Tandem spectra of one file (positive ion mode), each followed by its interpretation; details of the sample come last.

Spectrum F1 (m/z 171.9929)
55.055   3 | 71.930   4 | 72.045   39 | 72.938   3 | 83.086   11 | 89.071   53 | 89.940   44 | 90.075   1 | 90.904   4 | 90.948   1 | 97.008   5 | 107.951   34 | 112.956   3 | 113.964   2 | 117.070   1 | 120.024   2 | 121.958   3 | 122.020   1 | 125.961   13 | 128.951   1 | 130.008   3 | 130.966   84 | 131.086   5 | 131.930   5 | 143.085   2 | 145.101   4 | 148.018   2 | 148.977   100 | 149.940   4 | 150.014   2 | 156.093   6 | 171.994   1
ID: Reads as inorganic or metal-containing ion. RT = 2.6 min

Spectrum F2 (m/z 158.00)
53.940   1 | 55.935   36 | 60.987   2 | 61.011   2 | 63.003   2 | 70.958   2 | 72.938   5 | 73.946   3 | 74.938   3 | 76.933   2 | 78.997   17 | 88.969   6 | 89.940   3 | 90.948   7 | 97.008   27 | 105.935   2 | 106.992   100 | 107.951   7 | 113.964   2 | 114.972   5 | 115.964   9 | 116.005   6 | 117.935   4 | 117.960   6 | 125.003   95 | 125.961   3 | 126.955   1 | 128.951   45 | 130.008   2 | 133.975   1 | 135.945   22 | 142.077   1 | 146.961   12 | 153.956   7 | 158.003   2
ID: Reads as inorganic or metal-containing ion. RT = 2.6 min

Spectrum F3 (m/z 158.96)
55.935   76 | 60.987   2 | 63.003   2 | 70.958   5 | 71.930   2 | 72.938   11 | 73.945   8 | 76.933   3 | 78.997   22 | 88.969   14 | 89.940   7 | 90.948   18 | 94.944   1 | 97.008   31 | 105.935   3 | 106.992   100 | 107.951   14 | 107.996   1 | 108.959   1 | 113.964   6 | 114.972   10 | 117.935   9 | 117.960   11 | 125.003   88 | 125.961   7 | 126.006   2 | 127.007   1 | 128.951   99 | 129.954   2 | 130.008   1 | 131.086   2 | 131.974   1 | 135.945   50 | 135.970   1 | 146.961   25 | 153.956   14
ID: Reads as inorganic or metal-containing ion. RT = 2.7 min

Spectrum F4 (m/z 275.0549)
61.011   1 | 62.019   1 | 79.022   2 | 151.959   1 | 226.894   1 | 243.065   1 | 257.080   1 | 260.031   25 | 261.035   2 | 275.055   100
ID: No formula scored well. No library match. RT = 2.7 min

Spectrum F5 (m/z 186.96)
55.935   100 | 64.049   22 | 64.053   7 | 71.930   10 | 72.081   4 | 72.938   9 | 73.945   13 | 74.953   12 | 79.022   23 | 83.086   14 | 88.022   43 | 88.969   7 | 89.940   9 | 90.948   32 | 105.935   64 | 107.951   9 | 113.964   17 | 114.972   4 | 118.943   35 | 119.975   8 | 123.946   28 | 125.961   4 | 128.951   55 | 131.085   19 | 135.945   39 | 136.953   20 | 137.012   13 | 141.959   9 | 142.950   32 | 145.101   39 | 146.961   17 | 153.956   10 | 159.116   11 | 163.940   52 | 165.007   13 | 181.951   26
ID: Reads as inorganic or metal-containing ion. RT = 2.7 min

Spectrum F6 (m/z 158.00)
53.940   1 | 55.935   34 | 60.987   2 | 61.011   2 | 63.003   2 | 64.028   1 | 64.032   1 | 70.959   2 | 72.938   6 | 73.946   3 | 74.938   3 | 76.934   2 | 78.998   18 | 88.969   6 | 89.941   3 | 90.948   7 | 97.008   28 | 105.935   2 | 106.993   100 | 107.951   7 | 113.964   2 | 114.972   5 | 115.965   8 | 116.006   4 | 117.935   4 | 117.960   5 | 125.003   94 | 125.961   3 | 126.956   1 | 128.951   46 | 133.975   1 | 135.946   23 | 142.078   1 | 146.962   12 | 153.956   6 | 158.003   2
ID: Reads as inorganic or metal-containing ion. RT = 2.7 min

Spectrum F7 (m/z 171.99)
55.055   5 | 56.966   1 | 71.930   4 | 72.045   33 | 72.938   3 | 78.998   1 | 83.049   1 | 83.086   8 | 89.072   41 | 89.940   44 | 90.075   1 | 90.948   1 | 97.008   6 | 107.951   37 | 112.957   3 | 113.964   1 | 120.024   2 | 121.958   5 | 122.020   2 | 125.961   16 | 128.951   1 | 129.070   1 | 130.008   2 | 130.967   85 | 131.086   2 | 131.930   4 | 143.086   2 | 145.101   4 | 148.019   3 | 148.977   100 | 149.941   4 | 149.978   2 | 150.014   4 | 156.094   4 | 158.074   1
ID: Reads as inorganic or metal-containing ion. RT = 2.7 min

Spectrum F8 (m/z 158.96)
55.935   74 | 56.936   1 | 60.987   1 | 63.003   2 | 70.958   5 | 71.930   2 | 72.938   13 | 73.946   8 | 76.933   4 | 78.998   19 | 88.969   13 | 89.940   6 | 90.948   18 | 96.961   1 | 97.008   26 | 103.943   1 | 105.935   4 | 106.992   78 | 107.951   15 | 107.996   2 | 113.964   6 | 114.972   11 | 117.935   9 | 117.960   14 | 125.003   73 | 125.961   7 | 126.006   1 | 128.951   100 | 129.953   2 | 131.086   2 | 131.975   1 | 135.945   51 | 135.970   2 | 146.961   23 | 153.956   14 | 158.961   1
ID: Reads as inorganic or metal-containing ion. RT = 2.7 min

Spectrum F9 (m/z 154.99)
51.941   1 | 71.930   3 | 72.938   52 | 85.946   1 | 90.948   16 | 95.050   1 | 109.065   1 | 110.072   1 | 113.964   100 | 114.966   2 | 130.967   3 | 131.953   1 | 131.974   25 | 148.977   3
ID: Reads as inorganic or metal-containing ion. RT = 2.7 min

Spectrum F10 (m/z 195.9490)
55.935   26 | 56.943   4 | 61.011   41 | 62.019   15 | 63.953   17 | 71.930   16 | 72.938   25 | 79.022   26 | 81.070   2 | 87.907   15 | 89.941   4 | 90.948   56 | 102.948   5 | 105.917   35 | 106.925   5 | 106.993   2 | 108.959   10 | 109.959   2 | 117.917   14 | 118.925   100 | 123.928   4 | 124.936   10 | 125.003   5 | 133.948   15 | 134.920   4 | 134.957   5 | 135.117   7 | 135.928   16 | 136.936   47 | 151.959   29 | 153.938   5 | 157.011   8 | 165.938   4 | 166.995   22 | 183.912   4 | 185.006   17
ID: Reads as inorganic or metal-containing ion. RT = 2.7 min

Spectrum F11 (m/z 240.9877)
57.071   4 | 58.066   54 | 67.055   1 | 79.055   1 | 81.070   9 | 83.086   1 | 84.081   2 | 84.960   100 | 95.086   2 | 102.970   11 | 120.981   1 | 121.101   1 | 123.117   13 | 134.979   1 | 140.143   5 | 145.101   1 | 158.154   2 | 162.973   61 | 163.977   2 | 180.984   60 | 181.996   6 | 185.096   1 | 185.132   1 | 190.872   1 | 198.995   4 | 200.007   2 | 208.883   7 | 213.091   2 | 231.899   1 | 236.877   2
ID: Reads as inorganic or metal-containing ion. RT = 2.7 min

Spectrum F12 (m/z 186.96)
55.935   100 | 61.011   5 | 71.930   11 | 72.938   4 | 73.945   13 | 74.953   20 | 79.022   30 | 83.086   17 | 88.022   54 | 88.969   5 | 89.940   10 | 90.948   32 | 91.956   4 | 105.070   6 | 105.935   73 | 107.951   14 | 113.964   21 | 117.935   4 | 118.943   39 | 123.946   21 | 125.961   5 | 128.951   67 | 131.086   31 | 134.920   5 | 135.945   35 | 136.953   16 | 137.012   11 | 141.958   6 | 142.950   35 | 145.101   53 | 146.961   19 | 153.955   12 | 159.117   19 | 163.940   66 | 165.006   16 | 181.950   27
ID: Reads as inorganic or metal-containing ion. RT = 2.7 min

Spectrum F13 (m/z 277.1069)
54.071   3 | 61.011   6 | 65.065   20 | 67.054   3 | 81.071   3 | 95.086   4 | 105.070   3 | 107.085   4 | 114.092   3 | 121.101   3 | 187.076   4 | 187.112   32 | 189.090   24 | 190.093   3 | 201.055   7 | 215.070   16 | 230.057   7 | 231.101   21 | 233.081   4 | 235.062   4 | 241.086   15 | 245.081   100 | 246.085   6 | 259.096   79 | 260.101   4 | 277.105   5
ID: No formula scored well. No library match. RT = 2.8 min

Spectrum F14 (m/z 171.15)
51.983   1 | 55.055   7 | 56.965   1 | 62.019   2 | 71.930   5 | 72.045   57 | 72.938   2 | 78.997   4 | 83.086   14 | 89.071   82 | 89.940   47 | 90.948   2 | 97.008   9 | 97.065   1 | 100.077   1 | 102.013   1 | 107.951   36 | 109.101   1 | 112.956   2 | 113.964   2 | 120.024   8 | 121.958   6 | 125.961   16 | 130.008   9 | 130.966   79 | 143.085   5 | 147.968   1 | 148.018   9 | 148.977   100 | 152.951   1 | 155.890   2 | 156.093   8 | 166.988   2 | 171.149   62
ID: By mass alone: 89.071 C3H9N2O+, 83.086 C6H11+, 72.045 C3H6NO+, 55.055 C4H7+. No formula scored well. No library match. RT = 2.8 min

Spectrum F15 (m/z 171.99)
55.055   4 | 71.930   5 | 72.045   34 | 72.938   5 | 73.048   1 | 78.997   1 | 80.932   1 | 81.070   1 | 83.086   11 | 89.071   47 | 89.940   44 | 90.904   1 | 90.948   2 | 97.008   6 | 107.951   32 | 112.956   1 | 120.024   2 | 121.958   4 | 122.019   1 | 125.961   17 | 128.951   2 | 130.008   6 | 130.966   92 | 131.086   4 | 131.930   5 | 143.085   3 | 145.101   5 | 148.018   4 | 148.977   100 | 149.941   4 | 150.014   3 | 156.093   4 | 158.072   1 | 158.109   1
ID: Reads as inorganic or metal-containing ion. RT = 2.8 min

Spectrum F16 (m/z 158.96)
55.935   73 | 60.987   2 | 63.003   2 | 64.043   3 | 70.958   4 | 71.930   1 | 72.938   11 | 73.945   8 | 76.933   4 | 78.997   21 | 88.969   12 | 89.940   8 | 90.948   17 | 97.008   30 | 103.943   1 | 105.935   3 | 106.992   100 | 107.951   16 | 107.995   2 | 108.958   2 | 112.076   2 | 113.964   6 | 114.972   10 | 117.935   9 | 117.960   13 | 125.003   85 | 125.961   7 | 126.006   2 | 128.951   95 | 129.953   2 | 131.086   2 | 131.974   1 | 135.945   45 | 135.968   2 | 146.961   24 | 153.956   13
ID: Reads as inorganic or metal-containing ion. RT = 2.8 min

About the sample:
Species: Euphorbiaceae
Instrument: Q-Exactive Plus
Preparation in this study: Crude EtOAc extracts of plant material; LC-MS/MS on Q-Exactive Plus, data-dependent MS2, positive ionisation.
Method: Q-Exactive Plus, ddMS2, positive mode
Extract: ethyl acetate
Material: plant crude extract
Setting: New Caledonia
Data set: New Caledonian Euphorbiaceae part2
